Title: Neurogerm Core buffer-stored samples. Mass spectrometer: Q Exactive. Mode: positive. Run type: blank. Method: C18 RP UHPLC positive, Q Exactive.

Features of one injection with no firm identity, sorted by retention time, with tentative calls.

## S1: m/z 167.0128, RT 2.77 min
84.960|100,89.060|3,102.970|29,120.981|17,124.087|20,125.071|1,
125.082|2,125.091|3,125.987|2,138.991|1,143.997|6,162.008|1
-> Probably not a sample metabolite as such: calcium adduct ion, CaC5H7N2O2+. Confidence 0.89.

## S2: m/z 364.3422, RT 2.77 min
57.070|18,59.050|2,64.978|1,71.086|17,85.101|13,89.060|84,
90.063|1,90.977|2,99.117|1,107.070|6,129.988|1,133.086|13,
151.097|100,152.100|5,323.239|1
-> [M+NH4]+ of C20H42O4; a weak lead is 2-[2-(2-tetradecoxyethoxy)ethoxy]ethanol, CCCCCCCCCCCCCCOCCOCCOCCO or something close to it. Likely class: Organooxygen compounds. Confidence 0.59.
Peak formulas, by exact mass: 151.097: C6H15O4+; 107.070: C4H11O3+; 85.101: C6H13+; 71.086: C5H11+; 57.070: C4H9+
Chance of each structure for C20H42O4 [M+NH4]+: 2-[2-(2-tetradecoxyethoxy)ethoxy]ethanol, CCCCCCCCCCCCCCOCCOCCOCCO, p=59%; none of these, p=41%

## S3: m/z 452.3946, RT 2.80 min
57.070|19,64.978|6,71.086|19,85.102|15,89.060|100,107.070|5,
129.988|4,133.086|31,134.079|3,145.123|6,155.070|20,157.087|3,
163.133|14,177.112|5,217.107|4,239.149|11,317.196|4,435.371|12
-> [M+NH4]+ of C24H50O6; a weak lead is CCCCCCCCCCCCCCOCCOCCOCCOCCOCCO or something close to it. Likely class: Organooxygen compounds. Confidence 0.52.
Peak formulas, by exact mass: 435.371: C24H51O6+ (loss of NH3); 239.149: C10H23O6+; 163.133: C8H19O3+; 155.070: C8H11O3+; 145.123: C8H17O2+; 107.070: C4H11O3+; 85.102: C6H13+; 71.086: C5H11+; 57.070: C4H9+
Chance of each structure for C24H50O6 [M+NH4]+: CCCCCCCCCCCCCCOCCOCCOCCOCCOCCO, p=41%; none of these, p=59%

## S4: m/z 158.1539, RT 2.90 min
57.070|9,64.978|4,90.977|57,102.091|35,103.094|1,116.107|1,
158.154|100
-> Ion C9H20NO+, likely [M+H]+ of C9H19NO; structure open.

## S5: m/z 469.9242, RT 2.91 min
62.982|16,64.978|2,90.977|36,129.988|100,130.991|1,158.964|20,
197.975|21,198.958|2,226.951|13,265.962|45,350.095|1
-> Reads as inorganic or metal-containing ion. Confidence 0.80.

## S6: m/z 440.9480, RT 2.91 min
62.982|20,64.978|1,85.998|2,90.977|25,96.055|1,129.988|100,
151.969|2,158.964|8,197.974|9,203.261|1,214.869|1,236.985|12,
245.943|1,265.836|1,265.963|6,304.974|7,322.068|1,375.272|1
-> Reads as inorganic or metal-containing ion. Confidence 0.80.

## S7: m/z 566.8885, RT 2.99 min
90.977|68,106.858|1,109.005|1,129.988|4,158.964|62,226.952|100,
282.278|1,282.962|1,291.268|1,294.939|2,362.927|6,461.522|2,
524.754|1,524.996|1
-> Reads as inorganic or metal-containing ion. Confidence 0.80.

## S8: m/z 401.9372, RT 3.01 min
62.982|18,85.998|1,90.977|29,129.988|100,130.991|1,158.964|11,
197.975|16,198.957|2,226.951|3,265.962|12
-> Reads as inorganic or metal-containing ion. Confidence 0.80.

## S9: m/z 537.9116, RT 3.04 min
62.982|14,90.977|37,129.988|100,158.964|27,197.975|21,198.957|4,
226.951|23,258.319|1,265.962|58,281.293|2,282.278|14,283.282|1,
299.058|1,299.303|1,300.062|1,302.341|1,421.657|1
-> Reads as inorganic or metal-containing ion. Confidence 0.80.

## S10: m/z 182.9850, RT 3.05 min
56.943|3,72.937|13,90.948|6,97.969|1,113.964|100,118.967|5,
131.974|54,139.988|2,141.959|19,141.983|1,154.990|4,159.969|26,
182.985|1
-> Reads as inorganic or metal-containing ion. Confidence 0.80.

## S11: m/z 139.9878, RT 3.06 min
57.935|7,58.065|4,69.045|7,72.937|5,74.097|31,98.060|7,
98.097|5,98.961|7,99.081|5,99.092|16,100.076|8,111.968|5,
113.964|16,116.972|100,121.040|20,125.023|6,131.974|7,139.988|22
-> Probably not a sample metabolite as such: nickel adduct ion, NiC4H6N2+. Confidence 0.60.

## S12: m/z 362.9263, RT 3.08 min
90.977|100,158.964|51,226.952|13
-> Probably not a sample metabolite as such: salt cluster ion, C5H5O10Na6+. Confidence 0.94.

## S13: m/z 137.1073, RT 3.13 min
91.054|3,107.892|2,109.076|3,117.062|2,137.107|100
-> Ion C8H13N2+, likely [M+H]+ of C8H12N2; structure open. Confidence 0.90.
Peak formulas, by exact mass: 137.107: precursor; 109.076: C6H9N2+ (loss of C2H4); 91.054: C7H7+ (loss of CH6N2)
Chance of each structure for C8H12N2 [M+H]+: 1,2,5,6,7,8-hexahydroquinazoline, C1=NCNC2=C1CCCC2, p=14%; N-ethyl-3-ethylidene-1H-pyrrol-2-imine, CC=C1C=CNC1=NCC, p=6%; 2,3,5,6,7,8-hexahydrophthalazine, C1=C2CCCCC2=CNN1, p=6%; none of these, p=74%

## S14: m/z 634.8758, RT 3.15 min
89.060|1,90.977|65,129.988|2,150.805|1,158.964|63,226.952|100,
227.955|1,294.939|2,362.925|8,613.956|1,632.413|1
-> Reads as inorganic or metal-containing ion. Confidence 0.80.

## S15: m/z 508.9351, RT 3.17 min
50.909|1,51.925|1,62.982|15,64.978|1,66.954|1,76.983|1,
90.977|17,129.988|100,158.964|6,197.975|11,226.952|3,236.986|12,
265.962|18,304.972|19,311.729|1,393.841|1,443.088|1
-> Reads as inorganic or metal-containing ion. Confidence 0.80.

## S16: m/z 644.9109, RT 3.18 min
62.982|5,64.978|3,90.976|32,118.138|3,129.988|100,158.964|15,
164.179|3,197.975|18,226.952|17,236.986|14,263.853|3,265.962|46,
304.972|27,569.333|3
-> Reads as inorganic or metal-containing ion. Confidence 0.80.

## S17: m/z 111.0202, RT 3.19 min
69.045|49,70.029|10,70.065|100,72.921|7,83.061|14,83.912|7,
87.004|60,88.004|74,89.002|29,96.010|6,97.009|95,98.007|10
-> Unassigned.

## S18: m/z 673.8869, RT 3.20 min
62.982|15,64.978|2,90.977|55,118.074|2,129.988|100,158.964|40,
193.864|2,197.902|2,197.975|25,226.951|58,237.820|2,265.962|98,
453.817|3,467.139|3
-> Reads as inorganic or metal-containing ion. Confidence 0.80.

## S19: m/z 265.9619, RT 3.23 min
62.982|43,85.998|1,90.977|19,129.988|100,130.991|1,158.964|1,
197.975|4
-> Reads as inorganic or metal-containing ion. Confidence 0.80.

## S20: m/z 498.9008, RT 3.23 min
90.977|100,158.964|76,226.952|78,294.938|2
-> Probably not a sample metabolite as such: salt cluster ion, C7H3O10F6Na6+. Confidence 0.96.

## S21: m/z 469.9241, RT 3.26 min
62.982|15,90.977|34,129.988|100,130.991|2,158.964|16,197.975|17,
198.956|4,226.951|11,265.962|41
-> Reads as inorganic or metal-containing ion. Confidence 0.80.

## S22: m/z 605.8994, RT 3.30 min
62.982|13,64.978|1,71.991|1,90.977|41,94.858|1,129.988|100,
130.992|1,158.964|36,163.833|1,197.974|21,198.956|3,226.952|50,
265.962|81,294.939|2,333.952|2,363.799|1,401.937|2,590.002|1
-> Reads as inorganic or metal-containing ion. Confidence 0.80.

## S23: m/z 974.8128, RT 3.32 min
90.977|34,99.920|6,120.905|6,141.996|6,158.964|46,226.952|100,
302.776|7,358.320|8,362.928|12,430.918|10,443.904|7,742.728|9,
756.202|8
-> Probably not a sample metabolite as such: salt cluster ion, C14H10O24F6Na13+. Confidence 0.88.

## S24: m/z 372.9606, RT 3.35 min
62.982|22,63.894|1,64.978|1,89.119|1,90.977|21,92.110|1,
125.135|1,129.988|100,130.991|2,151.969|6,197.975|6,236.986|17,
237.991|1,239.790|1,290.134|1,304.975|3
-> Reads as inorganic or metal-containing ion. Confidence 0.80.

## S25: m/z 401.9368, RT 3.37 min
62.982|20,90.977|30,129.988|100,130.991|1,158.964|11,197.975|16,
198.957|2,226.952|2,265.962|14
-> Reads as inorganic or metal-containing ion. Confidence 0.80.
